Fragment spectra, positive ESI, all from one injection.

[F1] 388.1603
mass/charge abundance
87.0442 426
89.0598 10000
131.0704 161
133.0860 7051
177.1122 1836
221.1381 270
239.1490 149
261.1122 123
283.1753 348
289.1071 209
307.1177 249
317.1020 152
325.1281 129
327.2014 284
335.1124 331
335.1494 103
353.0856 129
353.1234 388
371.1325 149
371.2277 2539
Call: Ion C17H26NO9+, likely [M+NH4]+ of C17H22O9; structure open. (p = 0.87). Retention time: 3.3 min.
Assigned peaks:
  177.1122 = C8H17O4+
  133.0860 = C6H13O3+
  89.0598 = C4H9O2+
  87.0442 = C4H7O2+

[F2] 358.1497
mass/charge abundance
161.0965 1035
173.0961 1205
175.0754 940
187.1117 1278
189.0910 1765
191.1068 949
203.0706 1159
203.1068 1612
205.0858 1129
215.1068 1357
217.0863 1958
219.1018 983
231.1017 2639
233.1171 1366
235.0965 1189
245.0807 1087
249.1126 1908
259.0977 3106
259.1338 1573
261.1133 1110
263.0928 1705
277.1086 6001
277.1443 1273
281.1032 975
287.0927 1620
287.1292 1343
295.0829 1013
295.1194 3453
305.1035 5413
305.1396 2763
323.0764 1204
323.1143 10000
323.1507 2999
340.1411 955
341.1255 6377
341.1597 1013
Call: Ion C16H24NO8+, likely [M+NH4]+ of C16H20O8; structure open. Retention time: 3.4 min.

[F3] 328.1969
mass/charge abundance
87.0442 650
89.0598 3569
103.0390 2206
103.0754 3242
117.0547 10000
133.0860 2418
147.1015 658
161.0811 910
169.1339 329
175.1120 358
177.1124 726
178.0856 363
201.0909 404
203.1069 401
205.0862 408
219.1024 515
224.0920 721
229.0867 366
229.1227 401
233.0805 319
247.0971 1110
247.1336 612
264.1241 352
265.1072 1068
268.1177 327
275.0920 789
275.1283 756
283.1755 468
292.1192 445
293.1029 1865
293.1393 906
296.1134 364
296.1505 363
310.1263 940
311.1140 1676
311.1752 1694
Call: Tentatively COC(=O)COCCOCCOCCOCCOCCO or a related isomer (C13H26O8, [M+NH4]+). (p = 0.52). Retention time: 3.5 min.
Assigned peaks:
  283.1755 = C12H27O7+ (CH3NO lost)
  177.1124 = C8H17O4+
  161.0811 = C7H13O4+
  147.1015 = C7H15O3+
  133.0860 = C6H13O3+
  117.0547 = C5H9O3+
  103.0754 = C5H11O2+
  103.0390 = C4H7O3+
  89.0598 = C4H9O2+
  87.0442 = C4H7O2+
Structure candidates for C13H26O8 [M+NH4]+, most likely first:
  COC(=O)COCCOCCOCCOCCOCCO: 0.24
  none of these: 0.76

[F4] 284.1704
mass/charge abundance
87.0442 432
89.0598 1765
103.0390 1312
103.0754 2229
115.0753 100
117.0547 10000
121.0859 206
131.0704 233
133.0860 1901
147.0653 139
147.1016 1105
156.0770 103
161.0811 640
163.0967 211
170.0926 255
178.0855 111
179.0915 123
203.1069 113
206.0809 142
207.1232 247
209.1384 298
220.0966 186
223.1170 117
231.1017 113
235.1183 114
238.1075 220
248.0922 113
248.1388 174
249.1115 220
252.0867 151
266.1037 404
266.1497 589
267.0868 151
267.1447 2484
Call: Tentatively COC(=O)COCCOCCOCCOCCO (C11H22O7, [M+NH4]+). (p = 0.67). Retention time: 3.3 min.
Assigned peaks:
  267.1447 = C11H23O7+ (NH3 lost)
  147.1016 = C7H15O3+
  133.0860 = C6H13O3+
  117.0547 = C5H9O3+
  103.0754 = C5H11O2+
  103.0390 = C4H7O3+
  89.0598 = C4H9O2+
  87.0442 = C4H7O2+
Structure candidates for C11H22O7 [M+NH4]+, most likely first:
  COC(=O)COCCOCCOCCOCCO: 0.67
  none of these: 0.33

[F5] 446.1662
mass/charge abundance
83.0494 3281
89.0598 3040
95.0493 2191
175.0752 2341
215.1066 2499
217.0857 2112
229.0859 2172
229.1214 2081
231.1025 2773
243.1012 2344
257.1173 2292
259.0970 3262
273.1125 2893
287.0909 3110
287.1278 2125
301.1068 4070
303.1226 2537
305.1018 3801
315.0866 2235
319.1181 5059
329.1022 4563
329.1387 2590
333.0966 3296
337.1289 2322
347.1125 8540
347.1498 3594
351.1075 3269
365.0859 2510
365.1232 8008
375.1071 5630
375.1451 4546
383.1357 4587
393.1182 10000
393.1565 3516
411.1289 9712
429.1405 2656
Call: Ion C19H28NO11+, likely [M+NH4]+ of C19H24O11; structure open. (p = 0.89). Retention time: 3.3 min.
Assigned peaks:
  429.1405 = C19H25O11+ (NH3 lost)
  411.1289 = C19H23O10+ (H2O + NH3 lost)
  393.1182 = C19H21O9+ (2 H2O + NH3 lost)
  375.1071 = C19H19O8+ (H9NO3 lost)
  365.1232 = C18H21O8+ (CH7NO3 lost)
  365.0859 = C17H17O9+ (C2H11NO2 lost)
  351.1075 = C17H19O8+ (C2H9NO3 lost)
  347.1125 = C18H19O7+ (CH9NO4 lost)
  337.1289 = C17H21O7+
  333.0966 = C17H17O7+
  329.1022 = C18H17O6+
  319.1181 = C17H19O6+
  315.0866 = C17H15O6+
  305.1018 = C16H17O6+
  303.1226 = C17H19O5+
  301.1068 = C17H17O5+
  287.1278 = C17H19O4+
  287.0909 = C16H15O5+
  273.1125 = C16H17O4+
  257.1173 = C16H17O3+
  243.1012 = C15H15O3+
  231.1025 = C14H15O3+
  229.0859 = C14H13O3+
  217.0857 = C13H13O3+
  215.1066 = C14H15O2+
  175.0752 = C11H11O2+
  95.0493 = C6H7O+
  89.0598 = C4H9O2+
  83.0494 = C5H7O+

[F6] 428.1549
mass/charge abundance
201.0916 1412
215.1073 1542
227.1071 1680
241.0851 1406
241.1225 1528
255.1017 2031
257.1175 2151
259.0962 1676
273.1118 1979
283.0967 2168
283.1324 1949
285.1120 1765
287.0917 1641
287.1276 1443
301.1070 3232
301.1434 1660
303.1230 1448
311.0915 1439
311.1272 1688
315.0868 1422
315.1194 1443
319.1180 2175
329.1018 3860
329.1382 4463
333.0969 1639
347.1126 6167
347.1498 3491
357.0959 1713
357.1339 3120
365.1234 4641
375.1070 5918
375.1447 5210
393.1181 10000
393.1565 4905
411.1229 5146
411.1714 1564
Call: Ion C19H26NO10+, likely [M+NH4]+ of C19H22O10; structure open. (p = 0.89). Retention time: 3.5 min.
Assigned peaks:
  393.1181 = C19H21O9+ (H2O + NH3 lost)
  375.1070 = C19H19O8+ (2 H2O + NH3 lost)
  365.1234 = C18H21O8+ (CH5NO2 lost)
  347.1126 = C18H19O7+ (CH7NO3 lost)
  333.0969 = C17H17O7+ (C2H9NO3 lost)
  329.1018 = C18H17O6+ (CH9NO4 lost)
  319.1180 = C17H19O6+
  315.0868 = C17H15O6+
  311.0915 = C18H15O5+
  303.1230 = C17H19O5+
  301.1434 = C18H21O4+
  301.1070 = C17H17O5+
  287.1276 = C17H19O4+
  287.0917 = C16H15O5+
  285.1120 = C17H17O4+
  283.1324 = C18H19O3+
  283.0967 = C17H15O4+
  273.1118 = C16H17O4+
  259.0962 = C15H15O4+
  257.1175 = C16H17O3+
  255.1017 = C16H15O3+
  241.1225 = C16H17O2+
  227.1071 = C15H15O2+
  215.1073 = C14H15O2+
  201.0916 = C13H13O2+

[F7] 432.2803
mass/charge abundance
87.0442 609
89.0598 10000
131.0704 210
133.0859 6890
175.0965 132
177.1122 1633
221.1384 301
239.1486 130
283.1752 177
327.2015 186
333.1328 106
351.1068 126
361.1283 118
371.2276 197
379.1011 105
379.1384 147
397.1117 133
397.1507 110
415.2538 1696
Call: Likely Nonaethylene glycol, OCCOCCOCCOCCOCCOCCOCCOCCOCCO (C18H38O10, [M+NH4]+). Likely class: Organooxygen compounds. (p = 0.88). Retention time: 3.6 min.
Assigned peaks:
  415.2538 = C18H39O10+ (NH3 lost)
  177.1122 = C8H17O4+ (piece *CCOCCOCCOCCO)
  133.0859 = C6H13O3+ (piece *CCOCCOCCO)
  89.0598 = C4H9O2+ (piece *CCOCCO)
  87.0442 = C4H7O2+
Structure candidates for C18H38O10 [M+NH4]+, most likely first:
  Nonaethylene glycol, OCCOCCOCCOCCOCCOCCOCCOCCOCCO: 0.88
  none of these: 0.12

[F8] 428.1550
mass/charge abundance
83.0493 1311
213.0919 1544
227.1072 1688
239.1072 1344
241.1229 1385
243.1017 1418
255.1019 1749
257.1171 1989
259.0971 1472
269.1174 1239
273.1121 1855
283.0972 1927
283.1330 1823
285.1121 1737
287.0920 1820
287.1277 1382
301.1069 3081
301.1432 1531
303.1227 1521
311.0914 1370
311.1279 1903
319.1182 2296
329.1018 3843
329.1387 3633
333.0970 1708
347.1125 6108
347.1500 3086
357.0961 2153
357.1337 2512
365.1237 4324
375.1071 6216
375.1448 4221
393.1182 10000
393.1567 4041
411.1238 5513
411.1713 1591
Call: Ion C19H26NO10+, likely [M+NH4]+ of C19H22O10; structure open. (p = 0.89). Retention time: 3.4 min.
Assigned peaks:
  393.1182 = C19H21O9+ (H2O + NH3 lost)
  375.1071 = C19H19O8+ (2 H2O + NH3 lost)
  365.1237 = C18H21O8+ (CH5NO2 lost)
  347.1125 = C18H19O7+ (CH7NO3 lost)
  333.0970 = C17H17O7+ (C2H9NO3 lost)
  329.1018 = C18H17O6+ (CH9NO4 lost)
  319.1182 = C17H19O6+
  311.0914 = C18H15O5+
  303.1227 = C17H19O5+
  301.1432 = C18H21O4+
  301.1069 = C17H17O5+
  287.1277 = C17H19O4+
  287.0920 = C16H15O5+
  285.1121 = C17H17O4+
  283.1330 = C18H19O3+
  283.0972 = C17H15O4+
  273.1121 = C16H17O4+
  269.1174 = C17H17O3+
  259.0971 = C15H15O4+
  257.1171 = C16H17O3+
  255.1019 = C16H15O3+
  243.1017 = C15H15O3+
  241.1229 = C16H17O2+
  239.1072 = C16H15O2+
  227.1072 = C15H15O2+
  213.0919 = C14H13O2+
  83.0493 = C5H7O+

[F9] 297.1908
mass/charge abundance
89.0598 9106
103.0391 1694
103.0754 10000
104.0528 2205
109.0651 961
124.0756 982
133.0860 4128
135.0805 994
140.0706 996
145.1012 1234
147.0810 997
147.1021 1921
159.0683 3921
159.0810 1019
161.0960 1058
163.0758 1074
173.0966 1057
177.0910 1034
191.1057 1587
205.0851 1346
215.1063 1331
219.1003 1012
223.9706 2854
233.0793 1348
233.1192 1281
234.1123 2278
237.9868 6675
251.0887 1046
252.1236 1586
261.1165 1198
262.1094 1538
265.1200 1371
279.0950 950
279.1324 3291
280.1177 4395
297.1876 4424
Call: Composition C13H29O7+; not identified further. This scan alone may not settle the call. Retention time: 3.6 min.

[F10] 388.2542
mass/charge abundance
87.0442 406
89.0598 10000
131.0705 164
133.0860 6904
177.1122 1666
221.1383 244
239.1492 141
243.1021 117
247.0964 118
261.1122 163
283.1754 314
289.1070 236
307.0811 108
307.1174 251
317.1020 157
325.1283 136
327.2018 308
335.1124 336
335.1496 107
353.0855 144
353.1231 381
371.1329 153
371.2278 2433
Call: Tentatively Octaethylene glycol, OCCOCCOCCOCCOCCOCCOCCOCCO (C16H34O9, [M+NH4]+). Likely class: Organooxygen compounds. (p = 0.60). Retention time: 3.4 min.
Assigned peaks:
  371.2278 = C16H35O9+ (NH3 lost)
  177.1122 = C8H17O4+
  133.0860 = C6H13O3+
  89.0598 = C4H9O2+
  87.0442 = C4H7O2+
Structure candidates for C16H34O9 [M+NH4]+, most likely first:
  Octaethylene glycol, OCCOCCOCCOCCOCCOCCOCCOCCO: 0.60
  none of these: 0.40

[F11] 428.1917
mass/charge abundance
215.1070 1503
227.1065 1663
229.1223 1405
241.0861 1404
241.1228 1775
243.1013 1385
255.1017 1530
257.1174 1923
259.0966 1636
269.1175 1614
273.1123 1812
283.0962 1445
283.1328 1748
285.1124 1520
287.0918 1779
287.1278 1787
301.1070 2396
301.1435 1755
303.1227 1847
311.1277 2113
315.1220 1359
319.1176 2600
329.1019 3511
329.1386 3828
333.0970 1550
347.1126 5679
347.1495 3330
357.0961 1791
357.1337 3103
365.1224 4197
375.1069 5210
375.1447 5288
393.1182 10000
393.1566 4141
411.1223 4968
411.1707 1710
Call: Ion C20H30NO9+, likely [M+NH4]+ of C20H26O9; structure open. (p = 0.97). Retention time: 3.6 min.
Assigned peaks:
  375.1447 = C20H23O7+ (2 H2O + NH3 lost)
  365.1224 = C18H21O8+ (C2H9NO lost)
  357.1337 = C20H21O6+ (H9NO3 lost)
  347.1495 = C19H23O6+ (CH7NO3 lost)
  347.1126 = C18H19O7+ (C2H11NO2 lost)
  333.0970 = C17H17O7+ (C3H13NO2 lost)
  329.1386 = C19H21O5+ (CH9NO4 lost)
  329.1019 = C18H17O6+ (C2H13NO3 lost)
  319.1176 = C17H19O6+
  315.1220 = C18H19O5+
  311.1277 = C19H19O4+
  303.1227 = C17H19O5+
  301.1435 = C18H21O4+
  301.1070 = C17H17O5+
  287.1278 = C17H19O4+
  285.1124 = C17H17O4+
  283.1328 = C18H19O3+
  283.0962 = C17H15O4+
  269.1175 = C17H17O3+
  229.1223 = C15H17O2+
  227.1065 = C15H15O2+
  215.1070 = C14H15O2+

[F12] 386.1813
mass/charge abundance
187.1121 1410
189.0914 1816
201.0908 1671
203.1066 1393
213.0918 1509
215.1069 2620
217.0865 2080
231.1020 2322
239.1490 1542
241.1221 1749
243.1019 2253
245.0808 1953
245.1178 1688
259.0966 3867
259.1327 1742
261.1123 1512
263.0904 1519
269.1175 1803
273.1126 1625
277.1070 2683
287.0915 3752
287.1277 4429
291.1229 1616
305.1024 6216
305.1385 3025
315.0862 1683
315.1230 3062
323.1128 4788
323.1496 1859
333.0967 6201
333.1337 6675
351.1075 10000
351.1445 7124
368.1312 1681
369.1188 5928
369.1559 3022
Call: Ion C18H28NO8+, likely [M+NH4]+ of C18H24O8; structure open. (p = 0.99). Retention time: 3.3 min.
Assigned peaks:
  351.1445 = C18H23O7+ (H2O + NH3 lost)
  333.1337 = C18H21O6+ (2 H2O + NH3 lost)
  323.1496 = C17H23O6+ (CH5NO2 lost)
  323.1128 = C16H19O7+ (C2H9NO lost)
  315.1230 = C18H19O5+ (H9NO3 lost)
  305.1385 = C17H21O5+ (CH7NO3 lost)
  305.1024 = C16H17O6+ (C2H11NO2 lost)
  291.1229 = C16H19O5+ (C2H9NO3 lost)
  287.1277 = C17H19O4+ (CH9NO4 lost)
  287.0915 = C16H15O5+ (C2H13NO3 lost)
  277.1070 = C15H17O5+
  273.1126 = C16H17O4+
  269.1175 = C17H17O3+
  261.1123 = C15H17O4+
  259.1327 = C16H19O3+
  259.0966 = C15H15O4+
  245.1178 = C15H17O3+
  243.1019 = C15H15O3+
  241.1221 = C16H17O2+
  239.1490 = C10H23O6+
  203.1066 = C13H15O2+
  201.0908 = C13H13O2+
  189.0914 = C12H13O2+
  187.1121 = C13H15O+

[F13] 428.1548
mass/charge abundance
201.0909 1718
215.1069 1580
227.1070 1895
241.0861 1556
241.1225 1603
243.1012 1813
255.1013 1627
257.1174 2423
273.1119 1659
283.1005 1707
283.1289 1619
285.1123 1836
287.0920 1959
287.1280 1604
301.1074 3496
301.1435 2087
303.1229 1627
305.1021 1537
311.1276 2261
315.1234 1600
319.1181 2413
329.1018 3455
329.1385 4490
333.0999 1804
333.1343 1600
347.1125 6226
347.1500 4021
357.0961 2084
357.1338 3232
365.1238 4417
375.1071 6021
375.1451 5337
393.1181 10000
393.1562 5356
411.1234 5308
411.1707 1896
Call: Ion C19H26NO10+, likely [M+NH4]+ of C19H22O10; structure open. (p = 0.89). Retention time: 3.6 min.
Assigned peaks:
  393.1181 = C19H21O9+ (H2O + NH3 lost)
  375.1071 = C19H19O8+ (2 H2O + NH3 lost)
  365.1238 = C18H21O8+ (CH5NO2 lost)
  347.1125 = C18H19O7+ (CH7NO3 lost)
  333.1343 = C18H21O6+ (CH5NO4 lost)
  329.1018 = C18H17O6+ (CH9NO4 lost)
  319.1181 = C17H19O6+
  315.1234 = C18H19O5+
  305.1021 = C16H17O6+
  303.1229 = C17H19O5+
  301.1435 = C18H21O4+
  301.1074 = C17H17O5+
  287.1280 = C17H19O4+
  287.0920 = C16H15O5+
  285.1123 = C17H17O4+
  273.1119 = C16H17O4+
  257.1174 = C16H17O3+
  255.1013 = C16H15O3+
  243.1012 = C15H15O3+
  241.1225 = C16H17O2+
  227.1070 = C15H15O2+
  215.1069 = C14H15O2+
  201.0909 = C13H13O2+

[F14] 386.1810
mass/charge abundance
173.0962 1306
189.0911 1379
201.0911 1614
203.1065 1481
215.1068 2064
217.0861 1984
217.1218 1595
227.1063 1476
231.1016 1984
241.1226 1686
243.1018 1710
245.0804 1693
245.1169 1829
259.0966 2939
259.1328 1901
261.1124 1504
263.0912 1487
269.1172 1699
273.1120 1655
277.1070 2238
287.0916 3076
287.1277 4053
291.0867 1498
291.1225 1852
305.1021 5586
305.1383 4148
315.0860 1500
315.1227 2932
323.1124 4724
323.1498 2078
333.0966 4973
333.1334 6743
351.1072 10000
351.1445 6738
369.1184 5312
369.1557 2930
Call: Ion C18H28NO8+, likely [M+NH4]+ of C18H24O8; structure open. (p = 0.99). Retention time: 3.5 min.
Assigned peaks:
  369.1557 = C18H25O8+ (NH3 lost)
  351.1445 = C18H23O7+ (H2O + NH3 lost)
  333.1334 = C18H21O6+ (2 H2O + NH3 lost)
  323.1498 = C17H23O6+ (CH5NO2 lost)
  323.1124 = C16H19O7+ (C2H9NO lost)
  315.1227 = C18H19O5+ (H9NO3 lost)
  305.1383 = C17H21O5+ (CH7NO3 lost)
  305.1021 = C16H17O6+ (C2H11NO2 lost)
  291.1225 = C16H19O5+ (C2H9NO3 lost)
  291.0867 = C15H15O6+ (C3H13NO2 lost)
  287.1277 = C17H19O4+ (CH9NO4 lost)
  287.0916 = C16H15O5+ (C2H13NO3 lost)
  277.1070 = C15H17O5+
  273.1120 = C16H17O4+
  269.1172 = C17H17O3+
  261.1124 = C15H17O4+
  259.1328 = C16H19O3+
  259.0966 = C15H15O4+
  245.1169 = C15H17O3+
  243.1018 = C15H15O3+
  241.1226 = C16H17O2+
  227.1063 = C15H15O2+
  217.1218 = C14H17O2+
  203.1065 = C13H15O2+
  201.0911 = C13H13O2+
  189.0911 = C12H13O2+
  173.0962 = C12H13O+

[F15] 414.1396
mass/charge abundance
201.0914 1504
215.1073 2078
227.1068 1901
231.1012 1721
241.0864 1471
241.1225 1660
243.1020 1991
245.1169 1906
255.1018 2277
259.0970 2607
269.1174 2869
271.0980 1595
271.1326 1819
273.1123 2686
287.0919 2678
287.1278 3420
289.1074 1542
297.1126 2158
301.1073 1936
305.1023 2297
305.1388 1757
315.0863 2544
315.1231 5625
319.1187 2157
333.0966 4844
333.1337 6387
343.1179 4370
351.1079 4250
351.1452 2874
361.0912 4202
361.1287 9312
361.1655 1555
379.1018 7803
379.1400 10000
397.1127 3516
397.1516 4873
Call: Ion C18H24NO10+, likely [M+NH4]+ of C18H20O10; structure open. (p = 0.92). Retention time: 3.4 min.
Assigned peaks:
  397.1127 = C18H21O10+ (NH3 lost)
  379.1018 = C18H19O9+ (H2O + NH3 lost)
  361.0912 = C18H17O8+ (2 H2O + NH3 lost)
  351.1079 = C17H19O8+ (CH5NO2 lost)
  333.0966 = C17H17O7+ (CH7NO3 lost)
  319.1187 = C17H19O6+ (CH5NO4 lost)
  315.0863 = C17H15O6+ (CH9NO4 lost)
  305.1388 = C17H21O5+
  305.1023 = C16H17O6+
  301.1073 = C17H17O5+
  289.1074 = C16H17O5+
  287.1278 = C17H19O4+
  287.0919 = C16H15O5+
  273.1123 = C16H17O4+
  271.1326 = C17H19O3+
  269.1174 = C17H17O3+
  259.0970 = C15H15O4+
  255.1018 = C16H15O3+
  245.1169 = C15H17O3+
  243.1020 = C15H15O3+
  241.1225 = C16H17O2+
  241.0864 = C15H13O3+
  231.1012 = C14H15O3+
  227.1068 = C15H15O2+
  215.1073 = C14H15O2+
  201.0914 = C13H13O2+

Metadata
Source given for the study: Ocean Environmental Samples
MS platform: Q Exactive
This injection: method: Q Exactive LC-MS
Title: 220420 PlumesBlooms EnvMetabOrbi
Tags: Ocean
Repository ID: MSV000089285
